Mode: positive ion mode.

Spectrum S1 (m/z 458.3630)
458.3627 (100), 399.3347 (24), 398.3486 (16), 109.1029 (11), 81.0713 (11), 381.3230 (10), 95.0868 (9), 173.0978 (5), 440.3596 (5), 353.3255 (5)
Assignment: Tentative composition C29H48NO3+. A better scan would help confirm this. It comes off at 456 s.

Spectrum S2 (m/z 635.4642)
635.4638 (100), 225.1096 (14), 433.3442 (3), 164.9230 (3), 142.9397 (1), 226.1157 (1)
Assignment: Ion C39H64NaO5+, likely [M+Na]+ of C39H64O5; structure open. (p = 0.81). It comes off at 448 s.
Candidates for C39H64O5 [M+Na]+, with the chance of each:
CC(C)CCCC(C)C1CCC2C3CC=C4CC(CC=O)(OC(=O)CCCCCCCCC(=O)O)CCC4(C)C3CCC12C (0.12)
CCC(CCC(C)C1CCC2C3C(=O)C=C4CC(OC(=O)CCCCCCCCC(=O)O)CCC4(C)C3CCC12C)C(C)C (in silico) (0.03)
not listed (0.85)
Assigned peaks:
m/z 225.1096 C10H18NaO4+
m/z 433.3442 C29H46NaO+
m/z 635.4638 precursor

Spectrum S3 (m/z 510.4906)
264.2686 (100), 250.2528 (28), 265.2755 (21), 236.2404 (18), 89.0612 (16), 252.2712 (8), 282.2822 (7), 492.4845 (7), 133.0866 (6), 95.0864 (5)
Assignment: Ion C32H64NO3+, likely [M+H]+ of C32H63NO3; structure open. (p = 0.96). It comes off at 425 s.
Assigned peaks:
m/z 95.0864 C7H11+
m/z 250.2528 C17H32N+
m/z 264.2686 C18H34N+

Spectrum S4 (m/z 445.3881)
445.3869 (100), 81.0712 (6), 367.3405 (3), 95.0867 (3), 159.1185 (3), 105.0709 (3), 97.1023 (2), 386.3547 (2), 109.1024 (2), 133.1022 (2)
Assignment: Precursor loses C6H6 to 367.3405. It comes off at 463 s.

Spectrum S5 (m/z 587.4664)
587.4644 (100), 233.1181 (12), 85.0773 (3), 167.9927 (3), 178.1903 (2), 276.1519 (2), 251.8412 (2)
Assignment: Tentative composition C37H63O5+. (p = 0.75). It comes off at 460 s.
Candidates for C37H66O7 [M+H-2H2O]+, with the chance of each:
Bullatacin, CCCCCCCCCCC(O)C1CCC(C2CCC(C(O)CCCCCCCCCCC(O)CC3=CC(C)OC3=O)O2)O1 (0.12)
not listed (0.88)
Assigned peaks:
m/z 233.1181 C14H17O3+
m/z 276.1519 C20H20O+•
m/z 587.4644 precursor

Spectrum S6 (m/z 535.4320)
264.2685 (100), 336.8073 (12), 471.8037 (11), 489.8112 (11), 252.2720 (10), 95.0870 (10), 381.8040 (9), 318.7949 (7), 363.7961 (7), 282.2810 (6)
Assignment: No confident match or formula. It comes off at 449 s.

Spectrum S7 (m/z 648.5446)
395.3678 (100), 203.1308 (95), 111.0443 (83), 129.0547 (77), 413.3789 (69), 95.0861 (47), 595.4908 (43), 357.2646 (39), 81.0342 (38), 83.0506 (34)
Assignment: Small ions: 129.0547 C6H9O3+, 111.0443 C6H7O2+, 95.0861 C7H11+, 81.0342 C5H5O+. It comes off at 424 s.

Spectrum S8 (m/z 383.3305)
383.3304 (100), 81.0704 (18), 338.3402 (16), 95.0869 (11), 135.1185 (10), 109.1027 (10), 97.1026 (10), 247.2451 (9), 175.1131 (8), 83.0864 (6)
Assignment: Composition C27H43O+; not identified further. It comes off at 451 s.

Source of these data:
Listed for the study as a whole: Homo sapiens, environmental samples
Acquired on: Orbitrap (Q-Exactive)
Study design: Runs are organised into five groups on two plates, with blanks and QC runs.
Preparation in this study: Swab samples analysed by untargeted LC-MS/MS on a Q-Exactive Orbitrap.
Run details: material: swab
